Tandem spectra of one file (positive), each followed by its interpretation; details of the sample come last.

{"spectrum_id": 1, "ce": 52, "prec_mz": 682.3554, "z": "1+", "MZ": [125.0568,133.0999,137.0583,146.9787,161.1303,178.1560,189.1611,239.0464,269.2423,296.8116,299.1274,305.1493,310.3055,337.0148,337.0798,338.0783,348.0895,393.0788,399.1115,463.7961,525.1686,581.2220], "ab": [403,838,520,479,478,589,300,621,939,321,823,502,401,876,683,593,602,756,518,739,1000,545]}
By mass alone: 161.1303 C12H17+, 133.0999 C10H13+. Elutes at 14.6 min.

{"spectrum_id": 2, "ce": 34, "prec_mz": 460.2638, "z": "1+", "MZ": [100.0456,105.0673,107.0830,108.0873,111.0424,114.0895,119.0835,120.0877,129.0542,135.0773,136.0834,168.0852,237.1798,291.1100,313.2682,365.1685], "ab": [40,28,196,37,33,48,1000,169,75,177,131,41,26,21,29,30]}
Ion formula C26H38NO6+; adduct and structure open. A better scan would help confirm this. Much of the strong signal is not assigned to this ion. Elutes at 14.6 min.

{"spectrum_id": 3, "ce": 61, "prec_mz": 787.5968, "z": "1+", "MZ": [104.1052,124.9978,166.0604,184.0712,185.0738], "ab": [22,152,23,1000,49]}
Ion formula C44H85NO8P+; adduct and structure open. Likely class: Glycerophospholipids. What was isolated is the M+1 isotope of that ion. Estimated probability 0.97. Elutes at 14.6 min.

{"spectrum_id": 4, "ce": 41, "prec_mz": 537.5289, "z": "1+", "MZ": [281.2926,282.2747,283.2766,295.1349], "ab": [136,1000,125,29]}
Ion formula C34H69N2O2+; adduct and structure open. A better scan would help confirm this. Much of the strong signal is not assigned to this ion. Elutes at 14.7 min.

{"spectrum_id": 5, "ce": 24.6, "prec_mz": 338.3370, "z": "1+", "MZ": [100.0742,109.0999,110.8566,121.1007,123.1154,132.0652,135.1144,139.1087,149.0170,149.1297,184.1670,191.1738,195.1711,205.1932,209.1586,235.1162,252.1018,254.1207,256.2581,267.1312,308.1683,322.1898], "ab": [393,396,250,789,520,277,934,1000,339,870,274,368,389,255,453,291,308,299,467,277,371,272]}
Ion formula C22H44NO+; adduct and structure open. A better scan would help confirm this. Much of the strong signal is not assigned to this ion. Elutes at 14.7 min.

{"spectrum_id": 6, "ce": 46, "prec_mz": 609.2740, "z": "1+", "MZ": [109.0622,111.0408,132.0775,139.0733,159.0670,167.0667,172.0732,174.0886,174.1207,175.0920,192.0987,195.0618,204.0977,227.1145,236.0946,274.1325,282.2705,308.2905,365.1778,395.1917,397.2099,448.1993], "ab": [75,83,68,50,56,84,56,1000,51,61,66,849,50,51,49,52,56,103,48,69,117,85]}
Ion formula C33H41N2O9+; adduct and structure open. A better scan would help confirm this. Elutes at 14.6 min.

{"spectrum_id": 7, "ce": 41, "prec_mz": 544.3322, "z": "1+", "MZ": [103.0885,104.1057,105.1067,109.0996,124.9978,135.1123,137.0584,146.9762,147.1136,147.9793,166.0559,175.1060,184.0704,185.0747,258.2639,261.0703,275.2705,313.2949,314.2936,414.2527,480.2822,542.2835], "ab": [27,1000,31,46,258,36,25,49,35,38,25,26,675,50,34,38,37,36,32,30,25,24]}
Tentatively the lipid LPC 20:4 (C28H50NO7P, [M+H]+). A better scan would help confirm this. Estimated probability 0.66. Elutes at 14.7 min.
Annotated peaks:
- 184.0704 C9H12O4+•
- 124.9978 C2H6O4P+
- 109.0996 C8H13+
- 104.1057 C5H14NO+

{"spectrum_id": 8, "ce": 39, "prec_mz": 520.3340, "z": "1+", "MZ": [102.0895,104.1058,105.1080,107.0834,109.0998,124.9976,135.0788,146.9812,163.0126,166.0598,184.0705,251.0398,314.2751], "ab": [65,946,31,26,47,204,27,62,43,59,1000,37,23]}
C26H51NO7P+; most likely C26H50NO7P as [M+H]+. No structure assigned. Likely class: Glycerophospholipids. Estimated probability 0.93. Elutes at 14.6 min.
Annotated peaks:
- 184.0705 C9H12O4+•
- 109.0998 C8H13+
- 104.1058 C5H14NO+
- 102.0895 C5H12NO+

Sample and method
Sample origin: Homo sapiens
Mass spectrometer: Agilent 6550 QTOF
Sample metadata: material: follicular fluid; method: RPLC positive mode; sample source: Follicular fluid; fertility status: Control
Study: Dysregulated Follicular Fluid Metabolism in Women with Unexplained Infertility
